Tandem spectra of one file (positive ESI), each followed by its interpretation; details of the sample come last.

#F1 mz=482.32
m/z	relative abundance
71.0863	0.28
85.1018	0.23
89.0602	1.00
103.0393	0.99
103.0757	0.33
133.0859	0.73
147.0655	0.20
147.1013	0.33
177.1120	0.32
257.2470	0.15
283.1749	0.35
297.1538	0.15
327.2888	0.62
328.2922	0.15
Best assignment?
Small ions: 103.0757 C5H11O2+, 103.0393 C4H7O3+, 89.0602 C4H9O2+, 85.1018 C6H13+, 71.0863 C5H11+. Often a marker: 89.0602 (polyethylene glycol unit); isomers are possible. Formula: undetermined. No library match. Retention 1157 s.

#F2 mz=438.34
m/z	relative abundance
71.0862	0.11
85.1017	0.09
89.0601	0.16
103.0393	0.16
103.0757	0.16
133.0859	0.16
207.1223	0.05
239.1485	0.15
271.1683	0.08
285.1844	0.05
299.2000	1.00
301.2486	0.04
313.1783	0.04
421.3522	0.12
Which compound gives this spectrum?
Small ions: 103.0757 C5H11O2+, 103.0393 C4H7O3+, 89.0601 C4H9O2+, 85.1017 C6H13+, 71.0862 C5H11+. Often a marker: 89.0601 (polyethylene glycol unit); isomers are possible. Formula: undetermined. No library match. Retention 1157 s.

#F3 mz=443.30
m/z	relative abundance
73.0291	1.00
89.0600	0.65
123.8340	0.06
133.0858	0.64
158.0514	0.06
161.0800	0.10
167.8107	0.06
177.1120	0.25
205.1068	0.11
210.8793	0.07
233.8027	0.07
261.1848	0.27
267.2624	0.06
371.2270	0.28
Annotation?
Small ions: 89.0600 C4H9O2+, 73.0291 C3H5O2+. Often a marker: 89.0600 (polyethylene glycol unit); isomers are possible. Formula: undetermined. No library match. Retention 1158 s.

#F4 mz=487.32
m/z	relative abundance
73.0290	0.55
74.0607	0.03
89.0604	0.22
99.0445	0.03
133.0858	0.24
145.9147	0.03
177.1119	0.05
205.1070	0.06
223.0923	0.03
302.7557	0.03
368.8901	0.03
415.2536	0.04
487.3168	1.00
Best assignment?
Small ions: 99.0445 C5H7O2+, 89.0604 C4H9O2+, 74.0607 C3H8NO+, 73.0290 C3H5O2+. Often a marker: 89.0604 (polyethylene glycol unit); isomers are possible. Formula: undetermined. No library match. Retention 1158 s.

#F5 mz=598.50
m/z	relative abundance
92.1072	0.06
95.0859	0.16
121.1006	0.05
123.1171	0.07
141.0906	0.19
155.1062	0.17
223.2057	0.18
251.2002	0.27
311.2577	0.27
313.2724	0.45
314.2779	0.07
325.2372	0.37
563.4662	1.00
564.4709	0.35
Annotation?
Small ions: 123.1171 C9H15+, 95.0859 C7H11+. Formula: undetermined. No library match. Retention 1160 s.

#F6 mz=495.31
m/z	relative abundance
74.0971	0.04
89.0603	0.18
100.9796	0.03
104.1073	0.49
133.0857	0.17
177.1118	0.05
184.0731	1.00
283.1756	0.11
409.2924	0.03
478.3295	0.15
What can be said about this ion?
Small ions: 104.1073 C5H14NO+, 89.0603 C4H9O2+. Often a marker: 104.1073 (choline), 89.0603 (polyethylene glycol unit); isomers are possible. Formula: undetermined. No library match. Retention 1162 s.

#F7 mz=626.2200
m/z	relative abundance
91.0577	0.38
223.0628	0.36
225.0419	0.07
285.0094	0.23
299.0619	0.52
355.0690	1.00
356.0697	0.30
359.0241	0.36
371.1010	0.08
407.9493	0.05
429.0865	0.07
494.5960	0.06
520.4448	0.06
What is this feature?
Reads as siloxane background ion. Retention 1161 s.

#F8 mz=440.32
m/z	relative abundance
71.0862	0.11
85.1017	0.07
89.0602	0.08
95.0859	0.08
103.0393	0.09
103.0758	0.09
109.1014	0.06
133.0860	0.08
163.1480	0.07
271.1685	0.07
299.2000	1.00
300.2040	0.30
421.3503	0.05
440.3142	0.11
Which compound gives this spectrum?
Small ions: 163.1480 C12H19+, 133.0860 C6H13O3+, 109.1014 C8H13+, 103.0758 C5H11O2+, 103.0393 C4H7O3+, 95.0859 C7H11+, 89.0602 C4H9O2+, 85.1017 C6H13+, 71.0862 C5H11+. Formula: undetermined. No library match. Retention 1160 s.

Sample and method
Species: Theonella swinhoei
Mass spectrometer: Q Exactive
Preparation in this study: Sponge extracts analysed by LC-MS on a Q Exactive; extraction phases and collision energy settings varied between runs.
Data set: Theonella swinhoei (white chemotype)
